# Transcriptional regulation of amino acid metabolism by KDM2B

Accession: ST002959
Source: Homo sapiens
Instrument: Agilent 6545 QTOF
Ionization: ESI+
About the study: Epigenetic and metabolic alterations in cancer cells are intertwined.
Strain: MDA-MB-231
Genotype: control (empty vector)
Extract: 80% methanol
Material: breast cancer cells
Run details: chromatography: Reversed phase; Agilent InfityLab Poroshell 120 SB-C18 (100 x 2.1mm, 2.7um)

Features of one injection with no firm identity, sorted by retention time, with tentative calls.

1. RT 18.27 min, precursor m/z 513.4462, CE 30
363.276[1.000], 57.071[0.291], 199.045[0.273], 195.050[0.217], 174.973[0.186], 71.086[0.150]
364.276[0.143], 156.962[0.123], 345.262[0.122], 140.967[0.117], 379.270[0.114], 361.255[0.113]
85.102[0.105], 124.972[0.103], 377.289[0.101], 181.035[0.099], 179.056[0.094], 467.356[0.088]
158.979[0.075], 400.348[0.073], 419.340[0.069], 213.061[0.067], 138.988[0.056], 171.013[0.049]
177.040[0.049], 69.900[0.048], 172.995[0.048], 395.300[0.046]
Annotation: Best ion formula, uncertain: C26H61N2O7+. Another ion of the same compound would help confirm this. Some main peaks are unassigned, so the spectrum may be mixed.

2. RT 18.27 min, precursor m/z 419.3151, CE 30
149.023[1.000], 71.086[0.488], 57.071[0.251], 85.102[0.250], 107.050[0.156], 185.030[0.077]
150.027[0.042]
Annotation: Fragments with one fitting formula: 107.050 C7H7O+, 85.102 C6H13+, 71.086 C5H11+.

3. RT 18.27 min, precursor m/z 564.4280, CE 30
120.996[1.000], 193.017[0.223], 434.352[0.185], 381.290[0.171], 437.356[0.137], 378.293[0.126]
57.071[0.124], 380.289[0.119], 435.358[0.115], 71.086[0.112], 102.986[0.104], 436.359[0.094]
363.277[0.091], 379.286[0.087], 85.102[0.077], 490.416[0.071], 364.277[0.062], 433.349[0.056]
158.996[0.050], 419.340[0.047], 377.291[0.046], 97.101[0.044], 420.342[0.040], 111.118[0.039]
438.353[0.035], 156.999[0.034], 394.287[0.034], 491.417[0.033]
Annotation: Fragments with one fitting formula: 85.102 C6H13+, 71.086 C5H11+.

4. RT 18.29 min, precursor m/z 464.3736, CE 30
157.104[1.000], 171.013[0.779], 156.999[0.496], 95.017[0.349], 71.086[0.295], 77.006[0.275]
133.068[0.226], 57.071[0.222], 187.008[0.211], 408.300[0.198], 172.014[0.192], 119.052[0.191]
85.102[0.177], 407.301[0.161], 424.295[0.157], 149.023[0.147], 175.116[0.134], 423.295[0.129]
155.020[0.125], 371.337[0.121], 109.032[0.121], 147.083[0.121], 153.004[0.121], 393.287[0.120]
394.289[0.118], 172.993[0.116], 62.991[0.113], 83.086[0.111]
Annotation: Best ion formula, uncertain: C28H50NO4+. This scan alone may not settle the call. Some main peaks are unassigned, so the spectrum may be mixed.

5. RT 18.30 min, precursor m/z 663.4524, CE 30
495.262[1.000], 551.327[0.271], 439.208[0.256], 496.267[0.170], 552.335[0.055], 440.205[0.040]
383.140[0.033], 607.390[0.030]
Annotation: Best ion formula, uncertain: C42H64O4P+. This spectrum alone may not be enough to confirm it.

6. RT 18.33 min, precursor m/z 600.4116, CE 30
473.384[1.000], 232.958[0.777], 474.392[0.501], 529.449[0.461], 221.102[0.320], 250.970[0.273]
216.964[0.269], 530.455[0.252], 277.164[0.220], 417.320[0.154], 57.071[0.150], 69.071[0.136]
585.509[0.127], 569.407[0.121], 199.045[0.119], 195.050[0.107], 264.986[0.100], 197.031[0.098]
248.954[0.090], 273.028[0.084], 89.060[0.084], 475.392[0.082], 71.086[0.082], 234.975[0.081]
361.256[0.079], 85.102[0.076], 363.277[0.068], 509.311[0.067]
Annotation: Fragments with one fitting formula: 89.060 C4H9O2+, 85.102 C6H13+, 71.086 C5H11+, 69.071 C5H9+.

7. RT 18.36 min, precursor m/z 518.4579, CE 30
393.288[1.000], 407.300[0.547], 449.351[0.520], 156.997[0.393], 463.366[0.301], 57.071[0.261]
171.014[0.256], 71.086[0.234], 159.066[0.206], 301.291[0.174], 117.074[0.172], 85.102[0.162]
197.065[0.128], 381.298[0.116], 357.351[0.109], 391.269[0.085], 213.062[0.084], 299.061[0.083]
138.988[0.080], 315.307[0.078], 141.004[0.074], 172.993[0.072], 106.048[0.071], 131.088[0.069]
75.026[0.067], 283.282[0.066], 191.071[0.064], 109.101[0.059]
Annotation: Fragments with one fitting formula: 159.066 C7H11O4+, 109.101 C8H13+, 85.102 C6H13+, 71.086 C5H11+.

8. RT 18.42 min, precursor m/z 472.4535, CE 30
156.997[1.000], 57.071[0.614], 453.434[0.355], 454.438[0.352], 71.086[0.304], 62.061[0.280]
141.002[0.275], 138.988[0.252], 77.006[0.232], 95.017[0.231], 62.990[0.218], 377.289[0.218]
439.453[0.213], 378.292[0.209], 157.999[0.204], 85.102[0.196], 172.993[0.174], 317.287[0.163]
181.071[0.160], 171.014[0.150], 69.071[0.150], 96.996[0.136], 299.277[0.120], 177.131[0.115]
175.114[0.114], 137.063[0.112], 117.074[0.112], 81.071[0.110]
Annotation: Fragments with one fitting formula: 85.102 C6H13+, 81.071 C6H9+, 71.086 C5H11+, 69.071 C5H9+.

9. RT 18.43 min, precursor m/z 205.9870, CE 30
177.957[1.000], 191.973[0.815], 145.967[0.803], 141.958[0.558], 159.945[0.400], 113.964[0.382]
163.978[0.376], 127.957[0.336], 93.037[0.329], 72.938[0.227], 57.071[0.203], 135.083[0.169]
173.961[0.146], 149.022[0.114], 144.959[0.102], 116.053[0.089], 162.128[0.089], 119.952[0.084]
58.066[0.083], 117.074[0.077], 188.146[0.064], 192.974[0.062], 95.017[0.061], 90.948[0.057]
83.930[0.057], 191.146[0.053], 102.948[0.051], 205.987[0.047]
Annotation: Likely inorganic or metal-containing ion.

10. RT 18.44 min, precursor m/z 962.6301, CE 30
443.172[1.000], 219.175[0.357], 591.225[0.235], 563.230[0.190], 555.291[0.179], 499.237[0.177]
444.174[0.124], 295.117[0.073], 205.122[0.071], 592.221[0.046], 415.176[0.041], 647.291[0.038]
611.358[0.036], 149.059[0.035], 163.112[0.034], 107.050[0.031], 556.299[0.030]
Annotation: Tentatively CC(C)(C)c1cc(CCC(=O)OCC(COC=O)(COC(=O)CCc2cc(C(C)(C)C)c(O)c(C(C)(C)C)c2)COC(=O)CCc2cc(C(C)(C)C)c(O)c(C(C)(C)C)c2)cc(C(C)(C)C)c1O (C57H84O11, [M+NH4]+).
Ranked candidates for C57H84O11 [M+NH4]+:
- 0.58 CC(C)(C)c1cc(CCC(=O)OCC(COC=O)(COC(=O)CCc2cc(C(C)(C)C)c(O)c(C(C)(C)C)c2)COC(=O)CCc2cc(C(C)(C)C)c(O)c(C(C)(C)C)c2)cc(C(C)(C)C)c1O
- 0.42 none of these
Annotated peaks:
- 205.122 C13H17O2+
- 219.175 C15H23O+
- 415.176 C23H27O7+
- 443.172 C24H27O8+
- 499.237 C31H33NO5+•
- 563.230 C32H35O9+

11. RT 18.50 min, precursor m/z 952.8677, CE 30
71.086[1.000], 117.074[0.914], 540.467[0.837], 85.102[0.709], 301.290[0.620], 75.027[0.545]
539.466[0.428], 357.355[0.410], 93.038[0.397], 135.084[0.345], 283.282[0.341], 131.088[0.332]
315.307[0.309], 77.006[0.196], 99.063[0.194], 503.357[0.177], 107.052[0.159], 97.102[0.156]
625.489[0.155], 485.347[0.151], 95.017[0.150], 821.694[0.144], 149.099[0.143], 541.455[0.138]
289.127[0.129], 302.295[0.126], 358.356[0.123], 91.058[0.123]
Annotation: Fragments with one fitting formula: 97.102 C7H13+, 85.102 C6H13+, 71.086 C5H11+.

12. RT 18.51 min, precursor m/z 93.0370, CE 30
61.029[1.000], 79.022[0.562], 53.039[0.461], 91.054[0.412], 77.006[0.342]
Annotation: The ion is C3H9OS+. This scan alone may not settle the call. Some main peaks are unassigned, so the spectrum may be mixed.

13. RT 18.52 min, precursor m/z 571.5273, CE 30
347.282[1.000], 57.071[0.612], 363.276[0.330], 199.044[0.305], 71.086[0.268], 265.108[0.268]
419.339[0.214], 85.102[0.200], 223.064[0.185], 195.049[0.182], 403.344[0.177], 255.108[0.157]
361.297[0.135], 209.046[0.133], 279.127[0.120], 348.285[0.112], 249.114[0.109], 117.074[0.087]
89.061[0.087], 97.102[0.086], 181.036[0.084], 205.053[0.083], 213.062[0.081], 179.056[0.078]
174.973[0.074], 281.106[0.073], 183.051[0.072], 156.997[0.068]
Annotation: Fragments with one fitting formula: 97.102 C7H13+, 89.061 C4H9O2+, 85.102 C6H13+, 71.086 C5H11+.

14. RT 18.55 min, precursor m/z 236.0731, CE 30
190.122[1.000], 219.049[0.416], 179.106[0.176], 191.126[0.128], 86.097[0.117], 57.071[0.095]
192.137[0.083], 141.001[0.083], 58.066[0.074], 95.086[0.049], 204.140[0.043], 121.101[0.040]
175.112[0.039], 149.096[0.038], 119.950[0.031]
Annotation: Best ion formula, uncertain: C12H14NO2S+. This scan alone may not settle the call.

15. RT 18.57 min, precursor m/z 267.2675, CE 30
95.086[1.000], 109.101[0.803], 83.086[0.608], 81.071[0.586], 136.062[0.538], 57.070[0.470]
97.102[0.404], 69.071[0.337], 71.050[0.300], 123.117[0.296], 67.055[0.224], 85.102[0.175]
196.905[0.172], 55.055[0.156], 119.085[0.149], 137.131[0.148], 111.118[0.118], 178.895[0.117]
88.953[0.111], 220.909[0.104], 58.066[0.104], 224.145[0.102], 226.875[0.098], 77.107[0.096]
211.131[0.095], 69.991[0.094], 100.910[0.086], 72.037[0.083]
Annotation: Tentatively the lipid FOH 18:2 (C18H34O, [M+H]+).
Annotated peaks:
- 55.055 C4H7+
- 57.070 C4H9+
- 67.055 C5H7+
- 69.071 C5H9+ loss of C13H26O
- 71.050 C4H7O+ loss of C14H28
- 81.071 C6H9+ loss of C12H26O
- 83.086 C6H11+ loss of C12H24O
- 85.102 C6H13+ loss of C12H22O
- 95.086 C7H11+ loss of C11H24O
- 97.102 C7H13+ loss of C11H22O
- 109.101 C8H13+ loss of C10H22O
- 111.118 C8H15+ loss of C10H20O
- 123.117 C9H15+ loss of C9H20O

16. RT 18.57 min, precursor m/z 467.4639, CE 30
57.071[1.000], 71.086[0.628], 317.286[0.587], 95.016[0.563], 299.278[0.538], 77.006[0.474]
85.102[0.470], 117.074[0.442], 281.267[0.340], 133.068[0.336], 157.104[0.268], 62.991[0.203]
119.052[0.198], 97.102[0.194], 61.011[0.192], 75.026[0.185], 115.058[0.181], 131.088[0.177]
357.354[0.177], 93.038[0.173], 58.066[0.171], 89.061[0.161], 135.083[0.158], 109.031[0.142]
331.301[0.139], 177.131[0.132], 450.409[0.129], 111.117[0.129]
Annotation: Fragments with one fitting formula: 97.102 C7H13+, 89.061 C4H9O2+, 85.102 C6H13+, 71.086 C5H11+, 58.066 C3H8N+.

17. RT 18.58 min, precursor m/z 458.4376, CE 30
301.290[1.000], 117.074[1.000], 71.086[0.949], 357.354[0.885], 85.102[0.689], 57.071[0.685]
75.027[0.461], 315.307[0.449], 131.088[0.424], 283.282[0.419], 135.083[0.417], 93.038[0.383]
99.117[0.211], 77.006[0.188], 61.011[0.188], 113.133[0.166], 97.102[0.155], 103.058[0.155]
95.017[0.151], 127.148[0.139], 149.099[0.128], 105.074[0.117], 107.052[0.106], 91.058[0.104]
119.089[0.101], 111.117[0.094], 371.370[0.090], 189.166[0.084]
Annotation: Fragments with one fitting formula: 113.133 C8H17+, 111.117 C8H15+, 99.117 C7H15+, 97.102 C7H13+, 85.102 C6H13+, 71.086 C5H11+.

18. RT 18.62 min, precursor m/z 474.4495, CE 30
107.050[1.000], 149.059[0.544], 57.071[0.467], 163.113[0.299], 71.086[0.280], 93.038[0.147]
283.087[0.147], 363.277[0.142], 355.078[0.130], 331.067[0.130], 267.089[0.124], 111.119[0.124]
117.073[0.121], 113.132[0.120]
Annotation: Fragments with one fitting formula: 163.113 C11H15O+, 107.050 C7H7O+, 71.086 C5H11+.

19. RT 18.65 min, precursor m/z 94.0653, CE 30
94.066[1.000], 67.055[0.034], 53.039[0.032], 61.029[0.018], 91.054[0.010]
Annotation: Best ion formula, uncertain: C6H8N+. This scan alone may not settle the call.
Annotated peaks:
- 53.039 C4H5+ loss of C2H3N
- 67.055 C5H7+ loss of HCN
- 94.066 C6H8N+ precursor
